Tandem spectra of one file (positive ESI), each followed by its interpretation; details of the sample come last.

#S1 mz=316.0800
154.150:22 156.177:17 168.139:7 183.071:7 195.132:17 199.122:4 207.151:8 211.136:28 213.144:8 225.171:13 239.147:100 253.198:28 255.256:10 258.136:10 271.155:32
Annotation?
Tentative composition C10H16N2NaO8+. What was isolated is the M+1 isotope of that ion. Eluted at 132 s.

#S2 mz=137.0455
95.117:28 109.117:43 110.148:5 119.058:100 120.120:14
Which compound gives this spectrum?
Tentative composition C5H5N4O+. This scan alone may not settle the call. Much of the strong signal is not assigned to this ion. Eluted at 186 s.

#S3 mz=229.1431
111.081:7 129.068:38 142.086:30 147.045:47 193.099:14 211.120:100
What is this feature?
Tentative composition C12H21O4+. This scan alone may not settle the call. Much of the strong signal is not assigned to this ion. Eluted at 190 s.

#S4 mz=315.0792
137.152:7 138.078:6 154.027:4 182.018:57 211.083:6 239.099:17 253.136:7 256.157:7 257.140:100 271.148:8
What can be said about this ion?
Tentative composition C10H16N2NaO8+. This scan alone may not settle the call. Much of the strong signal is not assigned to this ion. Eluted at 210 s.

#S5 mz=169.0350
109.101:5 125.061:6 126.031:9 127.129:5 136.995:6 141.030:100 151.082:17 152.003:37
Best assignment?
Tentative composition C5H5N4O3+. This scan alone may not settle the call. Eluted at 215 s.

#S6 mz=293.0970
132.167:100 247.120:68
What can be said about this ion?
Reads as metal adduct ion. This scan alone may not settle the call. Estimated probability 0.79. Eluted at 224 s.

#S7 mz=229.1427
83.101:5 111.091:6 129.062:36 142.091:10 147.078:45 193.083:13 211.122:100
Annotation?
Tentative composition C12H21O4+. This scan alone may not settle the call. Much of the strong signal is not assigned to this ion. Eluted at 270 s.

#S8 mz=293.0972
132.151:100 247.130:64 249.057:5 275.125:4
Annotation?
Tentative composition C10H17N2O8+. Another ion of the same compound would help confirm this. Much of the strong signal is not assigned to this ion. Eluted at 274 s.

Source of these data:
MS platform: LTQ Orbitrap Velos (Thermo Scientific)
Sample metadata: run type: pooled QC
Study: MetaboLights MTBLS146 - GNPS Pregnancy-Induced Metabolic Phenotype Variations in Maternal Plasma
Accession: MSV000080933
